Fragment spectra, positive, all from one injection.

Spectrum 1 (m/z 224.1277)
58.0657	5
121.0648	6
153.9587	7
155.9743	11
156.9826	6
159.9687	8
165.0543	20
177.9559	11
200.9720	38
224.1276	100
Tentative composition C12H18NO3+. Eluted at 23 s.

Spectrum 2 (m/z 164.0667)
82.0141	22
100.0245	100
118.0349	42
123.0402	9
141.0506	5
Probably not a sample metabolite as such: magnesium adduct ion, MgC6H10N3O+. Eluted at 45 s.

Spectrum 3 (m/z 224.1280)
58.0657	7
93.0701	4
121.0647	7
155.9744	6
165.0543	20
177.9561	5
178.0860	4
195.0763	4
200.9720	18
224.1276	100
Tentative composition C12H18NO3+. Eluted at 87 s.
Peak formulas, by exact mass: 58.0657 C3H8N+ | 93.0701 C7H9+ | 121.0647 C8H9O+ | 165.0543 C9H9O3+ | 178.0860 C10H12NO2+ | 224.1276 precursor

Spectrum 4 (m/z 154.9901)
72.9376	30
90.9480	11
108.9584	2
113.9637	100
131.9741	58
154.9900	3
Reads as inorganic or metal-containing ion. Eluted at 85 s.

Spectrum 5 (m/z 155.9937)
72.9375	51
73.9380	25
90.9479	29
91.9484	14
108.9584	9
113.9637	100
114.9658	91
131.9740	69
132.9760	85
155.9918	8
Reads as inorganic or metal-containing ion. Eluted at 21 s.

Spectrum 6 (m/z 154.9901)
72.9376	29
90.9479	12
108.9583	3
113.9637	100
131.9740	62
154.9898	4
Reads as inorganic or metal-containing ion. Eluted at 63 s.

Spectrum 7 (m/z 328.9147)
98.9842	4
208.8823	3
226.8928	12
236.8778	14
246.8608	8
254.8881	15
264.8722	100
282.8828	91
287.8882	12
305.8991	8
Reads as inorganic or metal-containing ion. Eluted at 10 s.

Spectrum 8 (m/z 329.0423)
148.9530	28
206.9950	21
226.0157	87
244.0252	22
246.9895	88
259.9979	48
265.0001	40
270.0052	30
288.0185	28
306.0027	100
Probably not a sample metabolite as such: iron adduct ion, FeC11H17N2O6+. Eluted at 95 s.

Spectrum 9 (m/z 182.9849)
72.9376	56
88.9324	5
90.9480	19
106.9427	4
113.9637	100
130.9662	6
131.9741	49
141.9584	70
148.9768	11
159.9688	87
Reads as inorganic or metal-containing ion. Eluted at 30 s.

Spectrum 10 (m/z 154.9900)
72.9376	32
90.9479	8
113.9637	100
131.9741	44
Reads as inorganic or metal-containing ion. Eluted at 17 s.

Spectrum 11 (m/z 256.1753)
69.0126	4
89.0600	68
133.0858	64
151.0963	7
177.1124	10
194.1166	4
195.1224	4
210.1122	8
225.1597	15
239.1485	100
[M+NH4]+ of C10H22O6; probably pentaethylene glycol, OCCOCCOCCOCCOCCO or a near isomer. Likely class: Organooxygen compounds. Eluted at 112 s.
Peak formulas, by exact mass: 89.0600 C4H9O2+ | 133.0858 C6H13O3+ | 151.0963 C6H15O4+ | 177.1124 C8H17O4+ | 195.1224 C8H19O5+ | 239.1485 C10H23O6+
Candidates for C10H22O6 [M+NH4]+, with the chance of each: pentaethylene glycol, OCCOCCOCCOCCOCCO 0.45 | none of these 0.55

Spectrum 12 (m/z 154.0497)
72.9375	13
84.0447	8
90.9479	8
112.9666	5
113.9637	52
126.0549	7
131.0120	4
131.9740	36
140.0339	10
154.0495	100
Reads as inorganic or metal-containing ion. Eluted at 65 s.

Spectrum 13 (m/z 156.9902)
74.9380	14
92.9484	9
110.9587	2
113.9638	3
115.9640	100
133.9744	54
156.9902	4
Reads as inorganic or metal-containing ion. Eluted at 20 s.

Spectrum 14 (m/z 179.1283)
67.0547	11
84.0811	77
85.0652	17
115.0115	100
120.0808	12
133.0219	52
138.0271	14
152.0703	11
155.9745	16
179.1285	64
Tentative composition C9H15N4+. This spectrum alone may not be enough to confirm it. Much of the strong signal is not assigned to this ion. Eluted at 50 s.

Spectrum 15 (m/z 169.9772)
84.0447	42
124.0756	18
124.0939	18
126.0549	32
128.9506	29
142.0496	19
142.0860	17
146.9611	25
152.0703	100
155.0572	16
Reads as inorganic or metal-containing ion. A better scan would help confirm this. Eluted at 77 s.

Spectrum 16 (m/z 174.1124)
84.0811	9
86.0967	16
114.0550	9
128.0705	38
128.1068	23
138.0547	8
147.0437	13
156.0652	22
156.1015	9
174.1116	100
Likely formula C8H15NO3 ([M+H]+, ion C8H16NO3+). Likely class: Carboxylic acids and derivatives. Eluted at 58 s.
Peak formulas, by exact mass: 84.0811 C5H10N+ | 86.0967 C5H12N+ | 114.0550 C5H8NO2+ | 128.0705 C6H10NO2+ | 128.1068 C7H14NO+ | 156.1015 C8H14NO2+ | 174.1116 precursor

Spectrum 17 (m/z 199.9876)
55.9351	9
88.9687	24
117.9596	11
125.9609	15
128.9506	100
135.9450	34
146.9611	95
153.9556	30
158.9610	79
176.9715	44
Reads as inorganic or metal-containing ion. Eluted at 17 s.

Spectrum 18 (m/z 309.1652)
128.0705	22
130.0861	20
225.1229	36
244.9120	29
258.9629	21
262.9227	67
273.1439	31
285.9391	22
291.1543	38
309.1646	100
Composition C12H25N2O7+; not identified further. Eluted at 48 s.

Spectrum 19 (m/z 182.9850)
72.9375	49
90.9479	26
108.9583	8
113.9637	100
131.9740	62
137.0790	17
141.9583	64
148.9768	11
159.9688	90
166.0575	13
Reads as inorganic or metal-containing ion. Eluted at 66 s.

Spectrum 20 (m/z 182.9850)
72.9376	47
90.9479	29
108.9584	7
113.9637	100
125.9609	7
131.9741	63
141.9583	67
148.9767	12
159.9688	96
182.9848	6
Reads as inorganic or metal-containing ion. Eluted at 103 s.

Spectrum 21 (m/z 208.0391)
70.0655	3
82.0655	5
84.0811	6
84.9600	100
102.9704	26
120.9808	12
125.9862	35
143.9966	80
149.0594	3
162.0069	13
Probably not a sample metabolite as such: calcium adduct ion, CaC7H10N3O2+. Eluted at 48 s.

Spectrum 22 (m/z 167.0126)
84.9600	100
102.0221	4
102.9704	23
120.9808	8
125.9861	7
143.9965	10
Reads as inorganic or metal-containing ion. Eluted at 46 s.

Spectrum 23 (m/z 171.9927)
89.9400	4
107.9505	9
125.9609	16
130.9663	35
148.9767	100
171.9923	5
Reads as inorganic or metal-containing ion. Eluted at 19 s.

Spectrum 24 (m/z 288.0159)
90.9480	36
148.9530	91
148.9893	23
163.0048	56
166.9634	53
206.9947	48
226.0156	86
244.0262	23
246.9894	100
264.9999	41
Probably not a sample metabolite as such: iron adduct ion, FeC9H14NO6+. Eluted at 95 s.

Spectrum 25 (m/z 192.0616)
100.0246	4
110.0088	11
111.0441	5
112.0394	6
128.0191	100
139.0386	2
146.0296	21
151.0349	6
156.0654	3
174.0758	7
Fragments with one fitting formula: 112.0394 C5H6NO2+, 111.0441 C6H7O2+. Eluted at 49 s.

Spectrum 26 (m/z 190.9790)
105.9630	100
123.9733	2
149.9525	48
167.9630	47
Reads as inorganic or metal-containing ion. Eluted at 47 s.

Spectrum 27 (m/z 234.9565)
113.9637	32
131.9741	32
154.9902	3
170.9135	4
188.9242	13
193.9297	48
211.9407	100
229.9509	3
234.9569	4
Reads as inorganic or metal-containing ion. Eluted at 72 s.

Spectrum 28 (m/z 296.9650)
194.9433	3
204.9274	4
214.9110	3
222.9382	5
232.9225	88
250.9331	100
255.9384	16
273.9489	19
Reads as inorganic or metal-containing ion. Eluted at 46 s.

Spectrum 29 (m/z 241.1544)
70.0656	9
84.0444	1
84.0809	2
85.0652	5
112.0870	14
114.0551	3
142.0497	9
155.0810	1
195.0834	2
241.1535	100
Tentative composition C12H21N2O3+. A better scan would help confirm this. Eluted at 60 s.
Peak formulas, by exact mass: 70.0656 C4H8N+ | 84.0444 C4H6NO+ | 84.0809 C5H10N+ | 85.0652 C5H9O+ | 114.0551 C5H8NO2+ | 142.0497 C6H8NO3+ | 155.0810 C7H11N2O2+ | 241.1535 precursor

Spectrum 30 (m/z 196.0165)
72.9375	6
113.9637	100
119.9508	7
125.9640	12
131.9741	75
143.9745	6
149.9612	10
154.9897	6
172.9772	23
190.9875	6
Reads as inorganic or metal-containing ion. Eluted at 18 s.

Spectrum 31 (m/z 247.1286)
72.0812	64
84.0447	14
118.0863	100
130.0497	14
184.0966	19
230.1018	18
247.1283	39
[M+H]+ of C10H18N2O5, probably gamma-glutamylvaline, CC(C)C(NC(=O)CCC(N)C(=O)O)C(=O)O. Likely class: Carboxylic acids and derivatives. Eluted at 84 s.
Peak formulas, by exact mass: 72.0812 C4H10N+ valine immonium | 84.0447 C4H6NO+ | 118.0863 C5H12NO2+ | 130.0497 C5H8NO3+ | 184.0966 C9H14NO3+ | 230.1018 C10H16NO5+ | 247.1283 precursor
Candidates for C10H18N2O5 [M+H]+, with the chance of each: gamma-glutamylvaline, CC(C)C(NC(=O)CCC(N)C(=O)O)C(=O)O 0.70 | 2-amino-5-[[(1S)-1-carboxybutyl]amino]-5-oxopentanoic acid, CCCC(NC(=O)CCC(N)C(=O)O)C(=O)O 0.04 | none of these 0.26

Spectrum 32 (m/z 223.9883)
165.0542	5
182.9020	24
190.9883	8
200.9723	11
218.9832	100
Reads as inorganic or metal-containing ion. Eluted at 46 s.

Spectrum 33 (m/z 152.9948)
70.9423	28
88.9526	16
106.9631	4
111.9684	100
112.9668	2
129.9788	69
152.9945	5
Reads as inorganic or metal-containing ion. Eluted at 20 s.

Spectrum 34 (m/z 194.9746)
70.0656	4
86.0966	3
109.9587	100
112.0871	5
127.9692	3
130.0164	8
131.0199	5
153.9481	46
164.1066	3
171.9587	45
Reads as inorganic or metal-containing ion. Eluted at 48 s.

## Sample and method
Source: Solanum asperum
Acquired on: Q Exactive Plus
Preparation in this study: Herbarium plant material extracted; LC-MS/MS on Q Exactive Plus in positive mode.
Method: positive mode, Q Exactive Plus
Material: herbarium plant specimen
Project: RFA Herbarium Solanum samples 2018
